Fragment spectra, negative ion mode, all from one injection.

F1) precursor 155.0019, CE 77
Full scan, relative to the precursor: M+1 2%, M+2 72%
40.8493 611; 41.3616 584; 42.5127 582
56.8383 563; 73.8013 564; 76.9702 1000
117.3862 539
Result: Ion formula C3H7O5S-; adduct and structure open. This scan alone may not settle the call. Observed at 776 s.

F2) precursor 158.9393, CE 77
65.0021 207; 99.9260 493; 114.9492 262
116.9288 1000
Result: Likely metal adduct ion. Observed at 776 s.

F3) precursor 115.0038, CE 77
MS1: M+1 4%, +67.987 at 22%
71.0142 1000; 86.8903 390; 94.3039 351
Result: Ion C4H3O4-, likely [M-H]- of C4H4O4; structure open. This scan alone may not settle the call. Observed at 776 s.
Ranked candidates for C4H4O4 [M-H]-: Fumaric acid, O=C(O)C=CC(=O)O (0.18); 3-hydroxy-4-oxobut-2-enoic acid, O=CC(O)=CC(=O)O (0.05); not listed (0.77)
Peak formulas, by exact mass: 71.0142 C3H3O2- loss of CO2

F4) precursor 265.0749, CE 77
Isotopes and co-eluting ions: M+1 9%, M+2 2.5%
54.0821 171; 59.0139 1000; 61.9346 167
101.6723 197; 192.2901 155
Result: Best ion formula, uncertain: C10H17O6S-. Observed at 777 s.
Peak formulas, by exact mass: 59.0139 C2H3O2-

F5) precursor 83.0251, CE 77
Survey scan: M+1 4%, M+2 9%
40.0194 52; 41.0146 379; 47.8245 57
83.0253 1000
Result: Ion C3H3N2O-, likely [M-H]- of C3H4N2O; structure open. Observed at 777 s.
Ranked candidates for C3H4N2O [M-H]-: N-cyanoacetamide, CC(=O)NC#N (0.10); Cyanoacetamide, N#CCC(N)=O (0.03); not listed (0.87)
Peak formulas, by exact mass: 83.0253 precursor; 40.0194 C2H2N- loss of HNCO

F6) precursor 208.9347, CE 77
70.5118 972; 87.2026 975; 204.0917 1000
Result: Best ion formula, uncertain: C2H6ClO5S2-. Another ion of the same compound would help confirm this. Some main peaks are unassigned, so the spectrum may be mixed. Observed at 778 s.

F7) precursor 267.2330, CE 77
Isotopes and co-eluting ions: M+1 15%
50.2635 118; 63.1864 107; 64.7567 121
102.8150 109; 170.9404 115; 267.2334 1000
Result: Best ion formula, uncertain: C17H31O2-. This scan alone may not settle the call. Observed at 778 s.

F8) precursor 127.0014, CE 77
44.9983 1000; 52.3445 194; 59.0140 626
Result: Probably not a sample metabolite as such: salt cluster ion, C3H4O4Na-. Observed at 778 s.

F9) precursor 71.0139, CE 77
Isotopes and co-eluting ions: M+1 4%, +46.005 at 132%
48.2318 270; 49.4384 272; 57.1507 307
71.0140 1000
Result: Best ion formula, uncertain: C3H3O2-. This scan alone may not settle the call. Observed at 778 s.

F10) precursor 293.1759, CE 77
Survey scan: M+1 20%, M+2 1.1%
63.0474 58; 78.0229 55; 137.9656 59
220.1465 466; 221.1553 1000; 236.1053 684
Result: Tentative formulas, best first: C17H25O4-, score 0.89. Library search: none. Observed at 779 s.

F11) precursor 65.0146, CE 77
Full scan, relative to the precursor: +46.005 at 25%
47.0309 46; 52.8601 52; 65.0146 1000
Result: Ion formula C3HN2-; adduct and structure open. This scan alone may not settle the call. Observed at 779 s.

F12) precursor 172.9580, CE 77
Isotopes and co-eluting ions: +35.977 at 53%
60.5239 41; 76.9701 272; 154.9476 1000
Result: Best ion formula, uncertain: C2H5O5S2-. This scan alone may not settle the call. Observed at 779 s.
Peak formulas, by exact mass: 154.9476 C2H3O4S2- loss of H2O; 76.9701 CHO2S- loss of CH4O3S

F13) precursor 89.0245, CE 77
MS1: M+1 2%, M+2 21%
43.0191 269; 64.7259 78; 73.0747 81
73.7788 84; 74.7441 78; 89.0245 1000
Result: Ion formula C3H5O3-; adduct and structure open. This scan alone may not settle the call. Observed at 779 s.

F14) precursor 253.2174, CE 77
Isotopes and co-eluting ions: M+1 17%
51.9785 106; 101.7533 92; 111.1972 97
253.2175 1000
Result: Ion formula C16H29O2-; adduct and structure open. This scan alone may not settle the call. Observed at 779 s.

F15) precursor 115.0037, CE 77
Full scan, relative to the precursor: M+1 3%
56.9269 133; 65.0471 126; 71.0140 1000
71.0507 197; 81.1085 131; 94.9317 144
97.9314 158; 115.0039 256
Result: Tentatively Fumaric acid, O=C(O)C=CC(=O)O (C4H4O4, [M-H]-). This scan alone may not settle the call. Observed at 780 s.
Ranked candidates for C4H4O4 [M-H]-: Fumaric acid, O=C(O)C=CC(=O)O (0.62); not listed (0.38)
Peak formulas, by exact mass: 115.0039 precursor; 71.0140 C3H3O2- loss of CO2

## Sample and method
Species: Escherichia coli
MS platform: Thermo Orbitrap Exploris 240
Material: bacterial cell pellet
Dose: 4x MIC
Strain: clinical isolate
Time: 2 h
This injection: sample source: E coli bacteria medium supernatant; timepoint: 2h
Title: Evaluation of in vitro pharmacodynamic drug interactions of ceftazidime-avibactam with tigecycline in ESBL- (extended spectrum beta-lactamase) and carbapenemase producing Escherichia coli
